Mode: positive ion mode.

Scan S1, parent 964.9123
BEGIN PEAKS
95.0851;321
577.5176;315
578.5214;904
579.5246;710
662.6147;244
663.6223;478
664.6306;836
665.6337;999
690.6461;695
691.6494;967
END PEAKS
Small ions: 95.0851 C7H11+. tR 73.7 min.

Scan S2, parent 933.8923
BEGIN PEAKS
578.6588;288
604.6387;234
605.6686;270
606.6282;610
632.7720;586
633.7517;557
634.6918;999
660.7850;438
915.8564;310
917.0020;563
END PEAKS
Best ion formula, uncertain: C59H117N2O5+. A better scan would help confirm this. tR 73.7 min.

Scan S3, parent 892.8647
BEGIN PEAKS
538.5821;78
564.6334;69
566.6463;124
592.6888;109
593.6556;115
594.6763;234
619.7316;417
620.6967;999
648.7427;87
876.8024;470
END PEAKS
Best ion formula, uncertain: C57H114NO5+. tR 73.6 min.

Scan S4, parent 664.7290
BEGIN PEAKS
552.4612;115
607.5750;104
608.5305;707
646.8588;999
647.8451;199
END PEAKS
Likely inorganic or metal-containing ion. tR 73.5 min.

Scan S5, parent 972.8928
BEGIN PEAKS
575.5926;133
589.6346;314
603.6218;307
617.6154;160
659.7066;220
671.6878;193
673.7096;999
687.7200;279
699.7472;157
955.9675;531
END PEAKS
Best ion formula, uncertain: C62H118NO6+. A better scan would help confirm this. tR 73.0 min.

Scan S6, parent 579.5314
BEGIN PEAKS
95.0851;726 [C7H11+]
97.1008;303 [C7H13+]
109.1009;509 [C8H13+]
111.1165;151 [C8H15+]
121.1010;84 [C9H13+]
123.1166;273 [C9H15+]
135.1167;95 [C10H15+]
137.1323;125 [C10H17+]
239.2366;181 [C16H31O+]
579.5325;999 [precursor]
END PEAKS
Best ion formula, uncertain: C37H71O4+. tR 73.1 min.

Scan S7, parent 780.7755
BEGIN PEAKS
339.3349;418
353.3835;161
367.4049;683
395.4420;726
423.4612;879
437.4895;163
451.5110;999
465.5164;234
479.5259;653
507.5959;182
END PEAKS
Best ion formula, uncertain: C50H102NO4+. A better scan would help confirm this. Much of the strong signal is not assigned to this ion. tR 73.2 min.

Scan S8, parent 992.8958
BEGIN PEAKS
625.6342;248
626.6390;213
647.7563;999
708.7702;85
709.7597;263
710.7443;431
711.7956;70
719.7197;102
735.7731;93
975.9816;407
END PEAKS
Best ion formula, uncertain: C65H118NO5+. A better scan would help confirm this. tR 73.3 min.

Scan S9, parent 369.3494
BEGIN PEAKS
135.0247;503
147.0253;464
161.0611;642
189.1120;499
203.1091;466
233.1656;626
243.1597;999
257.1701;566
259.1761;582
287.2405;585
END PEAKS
Composition C27H45+; not identified further. A better scan would help confirm this. Much of the strong signal is not assigned to this ion. tR 73.4 min.

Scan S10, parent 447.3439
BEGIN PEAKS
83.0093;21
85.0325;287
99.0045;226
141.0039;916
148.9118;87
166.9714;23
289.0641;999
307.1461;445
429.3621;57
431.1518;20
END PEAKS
Best ion formula, uncertain: C28H47O4+. A better scan would help confirm this. Much of the strong signal is not assigned to this ion. tR 73.2 min.

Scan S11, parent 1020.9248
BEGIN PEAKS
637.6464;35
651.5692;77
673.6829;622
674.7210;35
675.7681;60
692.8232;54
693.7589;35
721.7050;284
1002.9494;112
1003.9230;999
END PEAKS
Best ion formula, uncertain: C67H122NO5+. A better scan would help confirm this. tR 73.5 min.

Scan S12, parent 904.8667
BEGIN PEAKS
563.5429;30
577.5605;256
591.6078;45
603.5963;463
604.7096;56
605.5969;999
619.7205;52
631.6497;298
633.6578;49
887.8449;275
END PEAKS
Best ion formula, uncertain: C58H114NO5+. A better scan would help confirm this. tR 73.4 min.

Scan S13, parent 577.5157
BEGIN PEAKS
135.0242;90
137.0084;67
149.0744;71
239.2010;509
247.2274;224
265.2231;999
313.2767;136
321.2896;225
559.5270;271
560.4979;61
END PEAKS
Composition C37H69O4+; not identified further. A better scan would help confirm this. tR 73.6 min.

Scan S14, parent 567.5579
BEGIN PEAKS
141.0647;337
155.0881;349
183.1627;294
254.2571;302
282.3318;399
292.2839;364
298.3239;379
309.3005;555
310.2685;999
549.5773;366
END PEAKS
Best ion formula, uncertain: C39H71N2+. A better scan would help confirm this. tR 73.1 min.

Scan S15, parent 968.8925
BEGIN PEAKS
619.6718;367 [C43H87O+]
621.7537;81
622.7183;207
623.7168;208
641.6638;39
647.8018;31
653.7031;33
669.7057;87
695.6956;102 [C48H89NO+•]
951.8981;999 [C63H117NO4+•]
END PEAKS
Best ion formula, uncertain: C63H118NO5+. A better scan would help confirm this. tR 73.4 min.

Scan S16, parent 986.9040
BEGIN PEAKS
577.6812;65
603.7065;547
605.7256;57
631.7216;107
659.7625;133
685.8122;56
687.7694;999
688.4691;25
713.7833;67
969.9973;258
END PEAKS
Composition C63H120NO6+; not identified further. A better scan would help confirm this. tR 73.1 min.

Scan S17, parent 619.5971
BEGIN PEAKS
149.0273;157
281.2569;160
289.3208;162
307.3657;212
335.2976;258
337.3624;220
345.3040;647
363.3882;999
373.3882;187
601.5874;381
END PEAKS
Precursor loses H2O to 601.5874. tR 73.1 min.

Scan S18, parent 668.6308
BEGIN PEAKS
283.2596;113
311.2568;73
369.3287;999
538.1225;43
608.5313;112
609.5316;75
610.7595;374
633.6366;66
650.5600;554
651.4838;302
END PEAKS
Best ion formula, uncertain: C45H82NO2+. A better scan would help confirm this. tR 73.3 min.

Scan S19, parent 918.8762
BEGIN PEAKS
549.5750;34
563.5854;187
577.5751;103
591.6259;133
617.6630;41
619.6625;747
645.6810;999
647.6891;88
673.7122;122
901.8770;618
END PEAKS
Best ion formula, uncertain: C59H116NO5+. A better scan would help confirm this. tR 73.5 min.

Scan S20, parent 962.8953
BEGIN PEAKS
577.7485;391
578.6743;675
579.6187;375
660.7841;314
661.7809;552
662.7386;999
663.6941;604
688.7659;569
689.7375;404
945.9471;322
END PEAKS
Best ion formula, uncertain: C61H118NO6+. What was isolated is the M+2 isotope of that ion. tR 73.2 min.

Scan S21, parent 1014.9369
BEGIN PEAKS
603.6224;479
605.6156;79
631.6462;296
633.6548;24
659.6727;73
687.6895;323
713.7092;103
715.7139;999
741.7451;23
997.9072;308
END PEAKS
Best ion formula, uncertain: C65H124NO6+. tR 73.7 min.

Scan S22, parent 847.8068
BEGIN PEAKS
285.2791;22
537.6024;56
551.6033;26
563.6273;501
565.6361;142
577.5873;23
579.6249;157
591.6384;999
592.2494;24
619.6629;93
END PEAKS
Best ion formula, uncertain: C55H107O5+. A better scan would help confirm this. tR 73.1 min.

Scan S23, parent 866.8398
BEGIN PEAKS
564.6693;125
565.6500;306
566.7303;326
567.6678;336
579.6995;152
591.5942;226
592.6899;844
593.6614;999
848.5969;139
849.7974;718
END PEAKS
Best ion formula, uncertain: C55H110NO5+. What was isolated is the M+2 isotope of that ion. tR 73.0 min.

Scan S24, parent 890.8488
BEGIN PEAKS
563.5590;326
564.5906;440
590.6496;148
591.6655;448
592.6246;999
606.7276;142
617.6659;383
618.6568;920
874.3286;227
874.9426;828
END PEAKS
Best ion formula, uncertain: C57H112NO5+. tR 73.0 min.

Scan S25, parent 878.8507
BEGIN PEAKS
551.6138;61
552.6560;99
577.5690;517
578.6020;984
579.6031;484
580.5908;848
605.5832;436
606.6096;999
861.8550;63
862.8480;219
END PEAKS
Best ion formula, uncertain: C56H112NO5+. tR 73.4 min.

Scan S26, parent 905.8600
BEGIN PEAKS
577.5489;147
578.5771;259
603.5989;259
604.6043;519 [C40H78NO2+]
605.6312;537 [C40H81N2O+]
606.6170;999 [C40H80NO2+]
631.6282;83
632.6381;180
888.0167;78
888.8636;238
END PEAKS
Best ion formula, uncertain: C57H113N2O5+. A better scan would help confirm this. tR 73.0 min.

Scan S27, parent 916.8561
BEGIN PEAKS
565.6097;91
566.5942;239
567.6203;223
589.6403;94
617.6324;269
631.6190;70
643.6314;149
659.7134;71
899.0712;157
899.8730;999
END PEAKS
Best ion formula, uncertain: C59H112NO5+. What was isolated is the M+2 isotope of that ion. tR 72.9 min.

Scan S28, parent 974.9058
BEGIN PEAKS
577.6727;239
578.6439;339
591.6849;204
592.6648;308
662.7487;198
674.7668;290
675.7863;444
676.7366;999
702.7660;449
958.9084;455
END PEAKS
Best ion formula, uncertain: C62H120NO6+. tR 73.5 min.

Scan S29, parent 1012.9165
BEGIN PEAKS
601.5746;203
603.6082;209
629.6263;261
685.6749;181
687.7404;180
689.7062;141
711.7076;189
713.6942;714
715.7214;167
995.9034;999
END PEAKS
Best ion formula, uncertain: C65H122NO6+. A better scan would help confirm this. tR 73.3 min.

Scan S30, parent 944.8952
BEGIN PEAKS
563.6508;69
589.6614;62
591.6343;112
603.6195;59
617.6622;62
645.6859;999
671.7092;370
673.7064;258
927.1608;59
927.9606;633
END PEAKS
Best ion formula, uncertain: C61H118NO5+. A better scan would help confirm this. tR 73.6 min.

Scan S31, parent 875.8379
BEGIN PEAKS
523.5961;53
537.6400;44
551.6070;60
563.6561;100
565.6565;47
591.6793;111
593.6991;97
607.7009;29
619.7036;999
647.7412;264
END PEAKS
Composition C57H111O5+; not identified further. A better scan would help confirm this. Much of the strong signal is not assigned to this ion. tR 73.7 min.

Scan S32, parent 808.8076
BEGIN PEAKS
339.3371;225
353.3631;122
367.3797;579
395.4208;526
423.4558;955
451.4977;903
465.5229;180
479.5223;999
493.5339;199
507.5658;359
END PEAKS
Best ion formula, uncertain: C52H106NO4+. A better scan would help confirm this. tR 73.8 min.

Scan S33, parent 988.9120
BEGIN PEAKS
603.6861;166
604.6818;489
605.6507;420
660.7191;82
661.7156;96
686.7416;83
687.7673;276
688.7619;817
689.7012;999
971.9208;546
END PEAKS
Best ion formula, uncertain: C63H120NO6+. What was isolated is the M+2 isotope of that ion. tR 73.2 min.

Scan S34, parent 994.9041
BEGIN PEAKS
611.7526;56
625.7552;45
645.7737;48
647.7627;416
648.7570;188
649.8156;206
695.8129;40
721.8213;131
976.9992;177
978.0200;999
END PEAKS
Best ion formula, uncertain: C65H118NO5+. What was isolated is the M+2 isotope of that ion. tR 73.4 min.

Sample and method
Sample origin: Homo sapiens
MS platform: LTQ Orbitrap Velos
Study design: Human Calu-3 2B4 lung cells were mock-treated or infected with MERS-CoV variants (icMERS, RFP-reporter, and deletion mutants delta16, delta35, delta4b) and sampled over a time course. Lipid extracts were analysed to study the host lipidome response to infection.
Material: Calu-3 2B4 cells
Time: 3 hours
Method: lipidomics, positive mode
Treatment: mock infection
Project: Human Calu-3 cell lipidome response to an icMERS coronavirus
